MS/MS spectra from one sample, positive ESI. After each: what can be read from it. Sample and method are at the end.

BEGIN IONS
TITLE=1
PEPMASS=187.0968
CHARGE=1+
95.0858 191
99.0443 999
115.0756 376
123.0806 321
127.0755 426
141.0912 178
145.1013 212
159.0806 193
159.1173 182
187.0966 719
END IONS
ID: Likely formula C9H14O4 ([M+H]+, ion C9H15O4+). Retention time: 2.4 min.
Assigned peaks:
- 95.0858: C7H11+
- 99.0443: C5H7O2+
- 115.0756: C6H11O2+
- 127.0755: C7H11O2+
- 141.0912: C8H13O2+
- 187.0966: precursor

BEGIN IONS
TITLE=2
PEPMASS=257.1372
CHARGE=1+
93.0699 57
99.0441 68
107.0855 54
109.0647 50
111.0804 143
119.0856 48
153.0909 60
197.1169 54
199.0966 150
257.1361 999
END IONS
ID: Best ion formula, uncertain: C11H22NaO5+. This ion alone may not settle the call. Retention time: 2.7 min.
Assigned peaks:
- 93.0699: C7H9+
- 99.0441: C5H7O2+
- 107.0855: C8H11+
- 109.0647: C7H9O+
- 111.0804: C7H11O+
- 119.0856: C9H11+
- 153.0909: C9H13O2+
- 197.1169: C11H17O3+
- 257.1361: precursor

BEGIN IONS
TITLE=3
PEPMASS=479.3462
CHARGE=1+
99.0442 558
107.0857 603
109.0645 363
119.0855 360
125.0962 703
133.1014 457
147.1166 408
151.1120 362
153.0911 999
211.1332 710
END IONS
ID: Fragments with one fitting formula: 151.1120 C10H15O+, 147.1166 C11H15+, 133.1014 C10H13+, 119.0855 C9H11+, 107.0857 C8H11+, 99.0442 C5H7O2+. No formula scored well. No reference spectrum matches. Retention time: 4.9 min.

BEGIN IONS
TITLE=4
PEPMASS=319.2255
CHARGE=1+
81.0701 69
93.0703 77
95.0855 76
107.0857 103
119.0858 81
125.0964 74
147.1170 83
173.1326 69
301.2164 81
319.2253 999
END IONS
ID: Composition C20H31O3+; not identified further. A better scan would help confirm this. Retention time: 5.0 min.
Assigned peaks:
- 81.0701: C6H9+
- 93.0703: C7H9+
- 95.0855: C7H11+
- 107.0857: C8H11+
- 119.0858: C9H11+
- 147.1170: C11H15+
- 173.1326: C13H17+
- 301.2164: C20H29O2+
- 319.2253: precursor

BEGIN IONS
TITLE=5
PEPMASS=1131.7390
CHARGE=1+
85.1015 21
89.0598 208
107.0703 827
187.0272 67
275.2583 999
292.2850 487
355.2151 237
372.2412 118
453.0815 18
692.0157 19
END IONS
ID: Fragments with one fitting formula: 107.0703 C4H11O3+, 89.0598 C4H9O2+. Possible markers: 89.0598 (polyethylene glycol unit). No formula scored well. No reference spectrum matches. Retention time: 5.7 min.

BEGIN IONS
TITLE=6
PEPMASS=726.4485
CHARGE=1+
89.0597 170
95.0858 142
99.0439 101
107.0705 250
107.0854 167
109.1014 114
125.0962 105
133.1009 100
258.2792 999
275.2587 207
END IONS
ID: Tentatively 2-(2-dodecoxyethoxy)ethyl hydrogen sulfate, CCCCCCCCCCCCOCCOCCOS(=O)(=O)O or a related isomer (C16H34O6S, [2M+NH4]+). Class: Organic sulfuric acids and derivatives. This ion alone may not settle the call. Retention time: 5.7 min.
Assigned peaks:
- 89.0597: C4H9O2+
- 95.0858: C7H11+
- 99.0439: C5H7O2+
- 107.0705: C4H11O3+
- 107.0854: C8H11+
- 109.1014: C8H13+
- 133.1009: C10H13+
- 258.2792: C16H36NO+
- 275.2587: C16H35O3+

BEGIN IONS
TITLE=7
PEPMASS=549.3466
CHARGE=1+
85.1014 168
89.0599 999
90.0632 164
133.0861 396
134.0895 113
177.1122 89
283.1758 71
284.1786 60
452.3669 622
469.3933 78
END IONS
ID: Best ion formula, uncertain: C27H50NO10+. Retention time: 6.0 min.

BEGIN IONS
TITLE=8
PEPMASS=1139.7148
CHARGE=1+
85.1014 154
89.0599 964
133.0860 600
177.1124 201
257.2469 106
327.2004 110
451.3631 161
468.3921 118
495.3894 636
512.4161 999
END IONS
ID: Fragments with one fitting formula: 133.0860 C6H13O3+, 89.0599 C4H9O2+, 85.1014 C6H13+. Possible markers: 133.0860 (polyethylene glycol unit), 89.0599 (polyethylene glycol unit). No formula scored well. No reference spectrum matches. Retention time: 6.0 min.

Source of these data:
Species named by the depositors: Homo sapiens
Instrument: Q Exactive
Study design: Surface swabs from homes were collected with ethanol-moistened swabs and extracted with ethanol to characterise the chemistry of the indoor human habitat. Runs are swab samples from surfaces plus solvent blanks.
Setting: house
Extract: ethanol
Material: surface swab
Title: Homechem LCMS data
